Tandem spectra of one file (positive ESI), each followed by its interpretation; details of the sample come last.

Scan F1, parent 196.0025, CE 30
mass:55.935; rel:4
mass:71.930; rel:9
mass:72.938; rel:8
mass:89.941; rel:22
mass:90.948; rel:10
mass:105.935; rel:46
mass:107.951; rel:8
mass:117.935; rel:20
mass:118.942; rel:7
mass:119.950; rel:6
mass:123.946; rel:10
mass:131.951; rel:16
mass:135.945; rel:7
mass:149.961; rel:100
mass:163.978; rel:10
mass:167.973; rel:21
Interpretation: Reads as inorganic or metal-containing ion. Retention 6.6 min.

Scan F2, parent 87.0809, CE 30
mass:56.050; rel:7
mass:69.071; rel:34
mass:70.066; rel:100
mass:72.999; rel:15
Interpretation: Mass differences fit H2O to 69.071. Small ions: 69.071 C5H9+, 56.050 C3H6N+. Retention 6.6 min.

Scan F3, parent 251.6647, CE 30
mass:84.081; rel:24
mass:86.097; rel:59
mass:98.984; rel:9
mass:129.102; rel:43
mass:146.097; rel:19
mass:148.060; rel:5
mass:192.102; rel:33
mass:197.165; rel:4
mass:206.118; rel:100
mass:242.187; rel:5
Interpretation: Unknown. The spectrum may be mixed. Retention 6.6 min.

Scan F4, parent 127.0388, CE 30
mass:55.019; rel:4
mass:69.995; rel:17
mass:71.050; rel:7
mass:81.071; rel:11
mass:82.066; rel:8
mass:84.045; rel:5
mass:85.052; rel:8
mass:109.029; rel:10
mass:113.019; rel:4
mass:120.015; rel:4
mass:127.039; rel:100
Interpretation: Tentative composition C6H7O3+. Retention 6.6 min.

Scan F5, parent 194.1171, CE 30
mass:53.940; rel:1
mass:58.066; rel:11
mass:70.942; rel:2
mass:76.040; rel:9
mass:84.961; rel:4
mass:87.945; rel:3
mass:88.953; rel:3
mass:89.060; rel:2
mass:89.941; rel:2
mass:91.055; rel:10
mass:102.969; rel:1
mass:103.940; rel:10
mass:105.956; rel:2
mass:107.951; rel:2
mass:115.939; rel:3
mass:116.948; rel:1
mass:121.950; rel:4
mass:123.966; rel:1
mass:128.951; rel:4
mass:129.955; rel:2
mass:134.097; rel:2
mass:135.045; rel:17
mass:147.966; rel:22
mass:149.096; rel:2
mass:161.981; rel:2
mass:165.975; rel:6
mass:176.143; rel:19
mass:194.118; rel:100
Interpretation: The ion is C11H16NO2+. A better scan would help confirm this. Retention 6.6 min.

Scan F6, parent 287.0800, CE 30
mass:81.071; rel:7; label:C6H9+
mass:97.006; rel:9; label:CH6O3P+ (loss of C8H15O3P)
mass:99.081; rel:5; label:C6H11O+ (loss of C3H10O5P2)
mass:119.085; rel:4; label:C9H11+ (loss of H10O6P2)
mass:177.068; rel:100; label:C7H14O3P+ from *CC1(CC)COP(C)(=O)OC1
mass:178.071; rel:4
mass:287.082; rel:13; label:C9H21O6P2+ (precursor)
Interpretation: [M+H]+ of C9H20O6P2, probably CCC1(COP(C)(=O)OC)COP(C)(=O)OC1. Retention 6.6 min.
Ranked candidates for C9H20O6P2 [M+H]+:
- CCC1(COP(C)(=O)OC)COP(C)(=O)OC1 0.77
- none of these 0.23

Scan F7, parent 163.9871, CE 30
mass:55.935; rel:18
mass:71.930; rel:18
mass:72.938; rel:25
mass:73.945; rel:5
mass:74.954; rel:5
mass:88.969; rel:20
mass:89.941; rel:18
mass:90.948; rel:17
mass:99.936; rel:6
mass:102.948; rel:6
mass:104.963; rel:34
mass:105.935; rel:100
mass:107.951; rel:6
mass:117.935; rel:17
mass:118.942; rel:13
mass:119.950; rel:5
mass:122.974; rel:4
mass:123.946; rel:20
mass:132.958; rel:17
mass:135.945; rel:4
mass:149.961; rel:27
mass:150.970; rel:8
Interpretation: Reads as inorganic or metal-containing ion. Retention 6.6 min.

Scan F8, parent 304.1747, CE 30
mass:55.055; rel:9; label:C4H7+
mass:72.082; rel:100
mass:88.076; rel:9
mass:101.060; rel:26; label:C5H9O2+
mass:103.039; rel:24; label:C4H7O3+
mass:109.065; rel:8; label:C7H9O+ (loss of C7H17NO5)
mass:111.118; rel:10; label:C8H15+ (loss of C6H11NO6)
mass:121.102; rel:8; label:C9H13+ (loss of C5H13NO6)
mass:123.117; rel:8; label:C9H15+ (loss of C5H11NO6)
mass:125.059; rel:6; label:C7H9O2+ (loss of C7H17NO4)
mass:127.076; rel:43; label:C7H11O2+ (loss of C7H15NO4)
mass:139.111; rel:21
mass:157.123; rel:13; label:C9H17O2+ (loss of C5H9NO4)
mass:159.091; rel:16
mass:165.091; rel:14; label:C10H13O2+ (loss of C4H13NO4)
mass:167.107; rel:18; label:C10H15O2+ (loss of C4H11NO4)
mass:169.087; rel:30; label:C9H13O3+ (loss of C5H13NO3)
mass:177.069; rel:18
mass:183.103; rel:8; label:C10H15O3+ (loss of C4H11NO3)
mass:185.116; rel:30
mass:188.071; rel:99; label:C11H10NO2+ (loss of C3H16O4)
mass:189.075; rel:6
mass:205.098; rel:79
mass:206.102; rel:4
mass:223.133; rel:5; label:C13H19O3+ (loss of CH7NO3)
mass:251.129; rel:13; label:C14H19O4+ (loss of 2 H2O + NH3)
mass:269.137; rel:10
mass:287.082; rel:25
Interpretation: Tentative composition C14H26NO6+. Retention 6.7 min.

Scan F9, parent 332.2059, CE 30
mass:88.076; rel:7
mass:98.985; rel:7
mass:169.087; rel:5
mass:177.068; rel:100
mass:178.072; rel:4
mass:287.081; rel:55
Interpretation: Small ions: 169.087 C9H13O3+, 88.076 C4H10NO+. Retention 6.7 min.

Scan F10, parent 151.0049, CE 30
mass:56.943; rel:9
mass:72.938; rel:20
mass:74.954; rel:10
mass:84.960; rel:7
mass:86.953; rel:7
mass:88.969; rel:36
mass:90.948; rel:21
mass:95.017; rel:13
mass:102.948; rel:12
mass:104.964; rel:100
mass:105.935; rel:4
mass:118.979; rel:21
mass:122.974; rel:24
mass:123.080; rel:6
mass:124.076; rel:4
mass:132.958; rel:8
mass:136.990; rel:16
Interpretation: Reads as inorganic or metal-containing ion. Retention 6.7 min.

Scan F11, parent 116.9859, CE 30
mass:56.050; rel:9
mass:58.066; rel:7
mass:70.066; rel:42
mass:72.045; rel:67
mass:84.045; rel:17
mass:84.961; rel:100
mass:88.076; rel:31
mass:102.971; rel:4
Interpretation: Mass differences fit CH4O to 84.961. Retention 6.7 min.

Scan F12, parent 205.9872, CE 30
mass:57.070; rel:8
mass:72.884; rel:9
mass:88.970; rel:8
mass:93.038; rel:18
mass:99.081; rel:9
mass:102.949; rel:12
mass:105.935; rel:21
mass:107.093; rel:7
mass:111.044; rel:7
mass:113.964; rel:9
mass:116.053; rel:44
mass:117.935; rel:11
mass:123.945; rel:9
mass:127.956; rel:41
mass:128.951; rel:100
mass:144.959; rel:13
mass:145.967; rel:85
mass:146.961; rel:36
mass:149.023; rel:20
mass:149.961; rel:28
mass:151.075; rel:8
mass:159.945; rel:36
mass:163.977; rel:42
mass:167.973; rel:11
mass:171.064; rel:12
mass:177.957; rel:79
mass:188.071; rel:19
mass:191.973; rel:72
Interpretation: Reads as inorganic or metal-containing ion. Retention 6.7 min.

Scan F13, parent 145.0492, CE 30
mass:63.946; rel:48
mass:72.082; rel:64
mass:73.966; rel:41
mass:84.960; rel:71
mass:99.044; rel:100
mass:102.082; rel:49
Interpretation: The ion is C6H9O4+. May be an in-source fragment. Some main peaks are unassigned, so the spectrum may be mixed. Retention 6.7 min.

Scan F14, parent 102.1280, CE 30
mass:55.055; rel:1; label:C4H7+ (loss of C2H9N)
mass:57.071; rel:1; label:C4H9+ (loss of C2H7N)
mass:58.066; rel:6; label:C3H8N+ (loss of C3H8)
mass:60.045; rel:1
mass:69.901; rel:1
mass:72.082; rel:3; label:C4H10N+ (loss of C2H6)
mass:74.097; rel:13; label:C4H12N+ (loss of C2H4)
mass:85.029; rel:3
mass:87.069; rel:1
mass:102.129; rel:100; label:C6H16N+ (precursor)
Interpretation: Tentatively Triethylamine, CCN(CC)CC (C6H15N, [M+H]+). Class: Organonitrogen compounds. Retention 6.7 min.
Ranked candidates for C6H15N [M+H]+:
- Triethylamine, CCN(CC)CC 0.54
- none of these 0.46

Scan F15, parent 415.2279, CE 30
mass:86.097; rel:9; label:C5H12N+
mass:160.060; rel:100; label:C6H10NO4+
Interpretation: Tentative composition C16H35N2O10+. Retention 6.7 min.
Ranked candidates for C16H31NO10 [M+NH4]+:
- O=C(O)COCC(=O)NCCOCCOCCOCCOCCOCCO 0.16
- CC(NC(=O)OCCOCCOCCOCCOCCOCCO)C(=O)O (in silico) 0.07
- O=C(O)C(=O)N(CCO)CCOCCOCCOCCOCCOCCO (in silico) 0.04
- none of these 0.73

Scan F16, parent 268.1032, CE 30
mass:95.086; rel:6; label:C7H11+ (loss of C3H3N5O4)
mass:136.062; rel:100; label:C5H6N5+ (loss of C5H8O4)
mass:268.105; rel:7; label:C10H14N5O4+ (precursor)
Interpretation: Likely Adenosine, Nc1ncnc2c1ncn2C1OC(CO)C(O)C1O or a close isomer (C10H13N5O4, [M+H]+). Retention 6.7 min.
Ranked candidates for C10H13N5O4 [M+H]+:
- Adenosine, Nc1ncnc2c1ncn2C1OC(CO)C(O)C1O 0.40
- none of these 0.60

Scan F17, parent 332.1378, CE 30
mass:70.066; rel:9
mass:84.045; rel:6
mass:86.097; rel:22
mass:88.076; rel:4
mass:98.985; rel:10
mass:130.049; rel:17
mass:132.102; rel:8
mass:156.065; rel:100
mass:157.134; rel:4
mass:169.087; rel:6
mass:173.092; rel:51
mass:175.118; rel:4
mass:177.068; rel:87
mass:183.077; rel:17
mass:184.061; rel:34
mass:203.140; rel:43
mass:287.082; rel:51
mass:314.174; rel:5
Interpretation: Mass differences fit C2H7N to 287.082. Small ions: 173.092 C7H13N2O3+, 169.087 C9H13O3+, 86.097 C5H12N+, 84.045 C4H6NO+, 70.066 C4H8N+. Candidate ion formulas, none certain: C12H22N5O4S+ (score 0.27, explains 89%). Retention 6.7 min.

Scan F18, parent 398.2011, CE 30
mass:114.056; rel:5; label:C5H8NO2+
mass:160.060; rel:100; label:C6H10NO4+
Interpretation: Tentatively O=C(O)COCC(=O)NCCOCCOCCOCCOCCOCCO (C16H31NO10, [M+H]+). Class: Carboxylic acids and derivatives. Retention 6.7 min.
Ranked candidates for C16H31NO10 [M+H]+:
- O=C(O)COCC(=O)NCCOCCOCCOCCOCCOCCO 0.63
- none of these 0.37

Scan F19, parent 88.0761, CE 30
mass:56.050; rel:1; label:C3H6N+ (loss of CH4O)
mass:69.071; rel:1
mass:70.066; rel:25; label:C4H8N+ (loss of H2O)
mass:72.999; rel:2
mass:88.076; rel:100; label:C4H10NO+ (precursor)
Interpretation: The ion is C4H10NO+. Retention 6.8 min.
Ranked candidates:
- Diethanolamine, OCCNCCO as [M+H-H2O]+ 0.28
- 1,2-dimethylaziridin-2-ol, CN1CC1(C)O as [M+H]+ 0.05
- 2-(1-Aziridinyl)ethanol, OCCN1CC1 as [M+H]+ 0.04
- none of these 0.63

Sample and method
Species: Homo sapiens
MS platform: Agilent 6545 QTOF
Preparation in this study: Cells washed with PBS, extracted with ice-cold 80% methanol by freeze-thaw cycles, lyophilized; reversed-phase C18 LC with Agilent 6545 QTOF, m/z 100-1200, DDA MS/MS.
Extract: 80% methanol
Material: breast cancer cells
Genotype: control (empty vector)
Strain: MDA-MB-231
This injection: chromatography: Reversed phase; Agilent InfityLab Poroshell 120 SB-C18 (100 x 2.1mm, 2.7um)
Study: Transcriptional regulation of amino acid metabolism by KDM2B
